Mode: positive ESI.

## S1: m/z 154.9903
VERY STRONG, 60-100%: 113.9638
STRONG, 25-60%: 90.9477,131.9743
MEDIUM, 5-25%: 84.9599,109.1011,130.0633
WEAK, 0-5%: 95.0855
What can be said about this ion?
Reads as inorganic or metal-containing ion. Confidence 0.80. RT 3.9 min.

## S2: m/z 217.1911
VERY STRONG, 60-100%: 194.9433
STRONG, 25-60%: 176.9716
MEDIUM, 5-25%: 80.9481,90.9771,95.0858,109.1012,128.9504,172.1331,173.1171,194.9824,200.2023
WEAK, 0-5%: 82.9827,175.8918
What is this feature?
Precursor loses C2H7N to 172.1331. Low-mass fragments fit 109.1012 C8H13+, 95.0858 C7H11+. No confident formula. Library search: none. RT 3.9 min.

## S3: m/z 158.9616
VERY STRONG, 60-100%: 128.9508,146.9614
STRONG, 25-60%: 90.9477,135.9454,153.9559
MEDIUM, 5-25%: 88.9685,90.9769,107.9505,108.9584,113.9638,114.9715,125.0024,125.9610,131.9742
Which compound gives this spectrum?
Reads as inorganic or metal-containing ion. Confidence 0.80. RT 3.9 min.

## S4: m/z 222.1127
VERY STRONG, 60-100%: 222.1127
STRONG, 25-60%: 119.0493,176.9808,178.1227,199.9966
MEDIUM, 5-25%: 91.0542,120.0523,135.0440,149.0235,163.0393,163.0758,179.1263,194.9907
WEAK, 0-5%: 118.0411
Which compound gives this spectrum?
Ion formula probably C12H16NO3+. Confidence 0.69. RT 3.9 min.
Peak assignments: 91.0542 C7H7+ | 118.0411 C8H6O+• | 119.0493 C8H7O+ | 135.0440 C8H7O2+ | 149.0235 C8H5O3+ | 163.0393 C9H7O3+ | 163.0758 C10H11O2+ | 178.1227 C11H16NO+ | 222.1127 C12H16NO3+ (precursor)

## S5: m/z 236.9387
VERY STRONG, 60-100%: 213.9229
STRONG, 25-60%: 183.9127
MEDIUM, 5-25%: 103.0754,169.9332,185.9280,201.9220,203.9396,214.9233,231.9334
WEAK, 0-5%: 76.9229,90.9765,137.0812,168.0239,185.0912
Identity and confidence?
Reads as inorganic or metal-containing ion. Confidence 0.80. RT 3.9 min.

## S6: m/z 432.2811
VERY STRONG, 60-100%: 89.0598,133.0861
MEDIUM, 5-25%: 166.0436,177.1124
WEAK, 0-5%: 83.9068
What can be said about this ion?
[M+NH4]+ of C18H38O10, probably Nonaethylene glycol, OCCOCCOCCOCCOCCOCCOCCOCCOCCO. Class: Organooxygen compounds. Confidence 0.86. RT 3.9 min.
Peak assignments: 89.0598 C4H9O2+ from *CCOCCO | 133.0861 C6H13O3+ from *CCOCCOCCO | 177.1124 C8H17O4+ from *CCOCCOCCOCCO
Ranked candidates for C18H38O10 [M+NH4]+: 86% Nonaethylene glycol, OCCOCCOCCOCCOCCOCCOCCOCCOCCO | 14% other

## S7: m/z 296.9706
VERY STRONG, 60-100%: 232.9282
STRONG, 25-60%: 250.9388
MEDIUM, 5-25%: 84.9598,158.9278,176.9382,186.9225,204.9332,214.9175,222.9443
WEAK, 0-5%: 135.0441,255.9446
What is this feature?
Reads as inorganic or metal-containing ion. Confidence 0.80. RT 3.9 min.

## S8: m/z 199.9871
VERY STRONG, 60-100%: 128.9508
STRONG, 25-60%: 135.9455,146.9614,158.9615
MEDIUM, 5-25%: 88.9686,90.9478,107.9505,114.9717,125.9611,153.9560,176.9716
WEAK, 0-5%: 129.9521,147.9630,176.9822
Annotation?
Reads as inorganic or metal-containing ion. Confidence 0.80. RT 3.9 min.

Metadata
Mass spectrometer: Q Exactive
Study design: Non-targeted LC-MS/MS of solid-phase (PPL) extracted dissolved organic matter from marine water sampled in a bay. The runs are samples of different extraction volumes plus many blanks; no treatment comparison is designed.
Sample metadata: run type: blank; method: positive mode
Study: Marine DOM Hawaii K-Bay Survey
